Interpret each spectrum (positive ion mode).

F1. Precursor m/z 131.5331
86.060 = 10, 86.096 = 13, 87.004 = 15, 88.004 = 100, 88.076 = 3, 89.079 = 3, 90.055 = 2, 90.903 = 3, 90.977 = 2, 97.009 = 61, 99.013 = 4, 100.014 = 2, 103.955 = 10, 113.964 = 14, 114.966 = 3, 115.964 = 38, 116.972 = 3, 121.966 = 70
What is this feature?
Formula: undetermined. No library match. Elutes at 403 s.

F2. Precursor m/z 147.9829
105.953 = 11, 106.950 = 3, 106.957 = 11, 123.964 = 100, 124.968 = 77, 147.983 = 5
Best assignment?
Reads as inorganic or metal-containing ion. (p = 0.80). Elutes at 406 s.

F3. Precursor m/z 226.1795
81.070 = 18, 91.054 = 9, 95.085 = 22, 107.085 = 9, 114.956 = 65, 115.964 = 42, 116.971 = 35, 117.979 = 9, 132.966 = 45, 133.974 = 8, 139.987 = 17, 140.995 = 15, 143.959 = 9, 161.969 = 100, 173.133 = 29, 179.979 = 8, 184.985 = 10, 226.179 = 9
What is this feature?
Ion formula probably C13H24NO2+. This scan alone may not settle the call. Much of the strong signal is not assigned to this ion. Elutes at 399 s.

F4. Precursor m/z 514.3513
107.049 = 51 [C7H7O+], 148.823 = 2, 149.059 = 80 [C9H9O2+], 163.111 = 19 [C11H15O+], 181.217 = 2, 205.122 = 100 [C13H17O2+], 219.174 = 45 [C15H23O+], 261.185 = 3, 297.110 = 3, 310.729 = 2, 329.137 = 14 [C19H21O5+], 353.174 = 3, 514.352 = 3 [C31H48NO5+ precursor]
Identity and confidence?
Ion C31H48NO5+, likely [M+NH4]+ of C31H44O5; structure open. (p = 0.88). Elutes at 405 s.
Candidates for C31H44O5 [M+NH4]+, with the chance of each: Cc1cc(CCC(=O)O)cc(C(C)(C)C)c1OC(=O)CCc1cc(C(C)(C)C)c(O)c(C(C)(C)C)c1 (15%); other (85%)

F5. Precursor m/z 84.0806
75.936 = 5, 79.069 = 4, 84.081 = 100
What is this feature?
Ion formula probably C5H10N+. This scan alone may not settle the call. Elutes at 398 s.

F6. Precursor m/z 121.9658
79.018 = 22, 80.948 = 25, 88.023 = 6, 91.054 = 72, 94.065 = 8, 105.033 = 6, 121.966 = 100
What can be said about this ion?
Formula: undetermined. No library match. Elutes at 395 s.

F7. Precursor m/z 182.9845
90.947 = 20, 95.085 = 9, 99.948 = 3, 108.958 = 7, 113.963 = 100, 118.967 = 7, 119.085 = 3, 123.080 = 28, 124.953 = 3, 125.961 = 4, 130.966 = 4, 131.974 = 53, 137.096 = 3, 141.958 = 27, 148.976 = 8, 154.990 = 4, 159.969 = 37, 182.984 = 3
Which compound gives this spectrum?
Reads as inorganic or metal-containing ion. (p = 0.80). Elutes at 415 s.

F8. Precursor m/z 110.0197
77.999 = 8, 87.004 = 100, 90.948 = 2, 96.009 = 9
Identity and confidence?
Probably not a sample metabolite as such: magnesium adduct ion, MgC2H4N3O+. (p = 0.92). Elutes at 404 s.

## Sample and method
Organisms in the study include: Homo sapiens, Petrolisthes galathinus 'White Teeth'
Instrument: Q Exactive
Method: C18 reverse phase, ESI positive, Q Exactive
Extract: methanol-water (1:1)
Dataset: phase2 1000 teeth
Accession: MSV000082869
